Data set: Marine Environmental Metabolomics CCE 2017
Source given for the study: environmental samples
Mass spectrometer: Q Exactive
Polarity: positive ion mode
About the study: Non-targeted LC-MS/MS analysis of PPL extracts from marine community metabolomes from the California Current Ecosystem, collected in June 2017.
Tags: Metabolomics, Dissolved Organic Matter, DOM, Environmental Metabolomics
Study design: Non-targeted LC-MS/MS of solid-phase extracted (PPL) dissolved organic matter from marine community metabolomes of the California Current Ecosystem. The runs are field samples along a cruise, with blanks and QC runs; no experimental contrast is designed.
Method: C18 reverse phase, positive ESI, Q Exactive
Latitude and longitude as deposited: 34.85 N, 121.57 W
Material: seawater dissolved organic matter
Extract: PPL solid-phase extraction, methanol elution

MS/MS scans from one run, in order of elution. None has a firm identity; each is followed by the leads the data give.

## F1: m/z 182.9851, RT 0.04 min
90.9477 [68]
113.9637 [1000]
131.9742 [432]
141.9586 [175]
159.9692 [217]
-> Reads as inorganic or metal-containing ion.

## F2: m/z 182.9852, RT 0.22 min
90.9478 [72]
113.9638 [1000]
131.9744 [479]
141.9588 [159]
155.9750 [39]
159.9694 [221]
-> Reads as inorganic or metal-containing ion.

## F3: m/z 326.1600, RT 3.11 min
88.0394 [368] [C3H6NO2+]
94.0650 [67] [C6H8N+]
95.0858 [125] [C7H11+]
158.0838 [60]
159.0681 [51] [C10H9NO+•]
173.0963 [54] [C12H13O+]
176.0944 [123]
186.0762 [106] [C8H12NO4+]
202.1230 [52] [C13H16NO+]
214.1441 [58] [C11H20NO3+]
220.0976 [54] [C12H14NO3+]
237.0693 [86]
238.0537 [88]
248.0925 [53] [C13H14NO4+]
255.0795 [130]
262.1056 [118]
262.1438 [64] [C15H20NO3+]
264.1230 [58] [C14H18NO4+]
266.1024 [50] [C13H16NO5+]
266.1391 [66] [C14H20NO4+]
280.1191 [98]
280.1543 [278] [C15H22NO4+]
281.1493 [59]
290.1034 [120]
290.1382 [50] [C16H20NO4+]
308.1132 [310]
308.1550 [109]
326.1604 [1000] [C16H24NO6+ precursor]
-> C16H24NO6+; most likely C16H23NO6 as [M+H]+. No structure assigned.

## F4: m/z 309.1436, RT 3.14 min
124.0753 [76] [C7H10NO+]
145.1015 [59] [C11H13+]
161.0965 [54] [C11H13O+]
173.0961 [56] [C12H13O+]
175.0756 [54] [C11H11O2+]
175.1118 [59] [C12H15O+]
180.1023 [141] [C10H14NO2+]
189.0908 [53] [C12H13O2+]
203.1070 [67] [C13H15O2+]
217.0856 [53] [C13H13O3+]
218.1184 [58] [C13H16NO2+]
227.1065 [50]
245.1266 [89]
246.1130 [116] [C14H16NO3+]
247.1455 [97]
249.1237 [48] [C13H17N2O3+]
263.0989 [79]
263.1383 [153] [C14H19N2O3+]
264.1237 [74] [C14H18NO4+]
265.1552 [108] [C14H21N2O3+]
273.1205 [93]
274.1077 [62] [C15H16NO4+]
277.1179 [91] [C14H17N2O4+]
291.0963 [203]
291.1330 [406]
291.1699 [77]
292.1183 [115] [C15H18NO5+]
309.1443 [1000] [C15H21N2O5+ precursor]
-> Ion formula C15H21N2O5+; adduct and structure open.

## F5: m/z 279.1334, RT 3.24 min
147.0918 [1000] [C9H11N2+]
203.1180 [73] [C12H15N2O+]
247.1077 [146] [C13H15N2O3+]
261.1232 [39]
279.1341 [210] [C14H19N2O4+ precursor]
-> [M+H]+ of C14H18N2O4; best candidate, uncertain: alpha-ribazole, Cc1cc2ncn(C3OC(CO)C(O)C3O)c2cc1C.
Possible structures for C14H18N2O4 [M+H]+ (probability): alpha-ribazole, Cc1cc2ncn(C3OC(CO)C(O)C3O)c2cc1C, p=0.70; other, p=0.30

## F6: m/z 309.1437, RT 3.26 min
124.0755 [73] [C7H10NO+]
133.1012 [49] [C10H13+]
138.0912 [73] [C8H12NO+]
145.1011 [54] [C11H13+]
157.1013 [48] [C12H13+]
159.0804 [56] [C11H11O+]
161.0960 [50] [C11H13O+]
176.0704 [63] [C10H10NO2+]
189.0904 [65] [C12H13O2+]
202.0865 [79] [C12H12NO2+]
202.1224 [52] [C13H16NO+]
203.1068 [50] [C13H15O2+]
217.0866 [57] [C13H13O3+]
220.0975 [52] [C12H14NO3+]
231.1123 [59] [C13H15N2O2+]
245.0903 [90]
245.1203 [63]
246.1124 [120] [C14H16NO3+]
247.1443 [59] [C14H19N2O2+]
249.1227 [52] [C13H17N2O3+]
263.1377 [96]
264.1219 [87]
273.1195 [89]
277.1181 [133] [C14H17N2O4+]
291.0964 [431]
291.1330 [404]
292.1176 [116] [C15H18NO5+]
309.1440 [1000] [C15H21N2O5+ precursor]
-> Ion formula C15H21N2O5+; adduct and structure open.

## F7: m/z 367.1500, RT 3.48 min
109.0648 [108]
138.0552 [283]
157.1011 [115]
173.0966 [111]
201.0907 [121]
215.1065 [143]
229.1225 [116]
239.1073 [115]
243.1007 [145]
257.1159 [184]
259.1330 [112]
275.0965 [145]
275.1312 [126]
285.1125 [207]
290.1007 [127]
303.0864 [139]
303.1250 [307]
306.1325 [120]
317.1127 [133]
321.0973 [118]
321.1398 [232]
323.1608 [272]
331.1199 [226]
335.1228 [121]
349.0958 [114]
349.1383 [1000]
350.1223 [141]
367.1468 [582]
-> Neutral losses: CO2 to 323.1608. Low-mass fragments fit 157.1011 C12H13+, 138.0552 C7H8NO2+, 109.0648 C7H9O+. Formula: undetermined. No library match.

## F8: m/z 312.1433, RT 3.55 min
95.0853 [64] [C7H11+]
119.0857 [69] [C9H11+]
152.0704 [64] [C8H10NO2+]
161.0961 [87] [C11H13O+]
165.0909 [95] [C10H13O2+]
175.0760 [140] [C11H11O2+]
192.1024 [86] [C11H14NO2+]
202.1228 [75] [C13H16NO+]
206.1183 [65] [C12H16NO2+]
207.1007 [98] [C12H15O3+]
220.0972 [138] [C12H14NO3+]
220.1337 [90] [C13H18NO2+]
222.1131 [70] [C12H16NO3+]
230.1176 [66] [C14H16NO2+]
234.1124 [83] [C13H16NO3+]
248.0910 [155] [C13H14NO4+]
248.1274 [177] [C14H18NO3+]
252.1246 [86]
262.1075 [90] [C14H16NO4+]
266.1032 [125] [C13H16NO5+]
266.1387 [510] [C14H20NO4+]
267.1351 [71]
276.0875 [162]
276.1233 [92] [C15H18NO4+]
280.1188 [162] [C14H18NO5+]
294.0975 [368]
294.1339 [348] [C15H20NO5+]
312.1451 [1000] [C15H22NO6+ precursor]
-> C15H22NO6+; most likely C15H21NO6 as [M+H]+. No structure assigned.
Possible structures for C15H21NO6 [M+H]+ (probability): Domoic acid, CC(=CC=CC(C)C(=O)O)C1CNC(C(=O)O)C1CC(=O)O, p=0.10; other, p=0.90
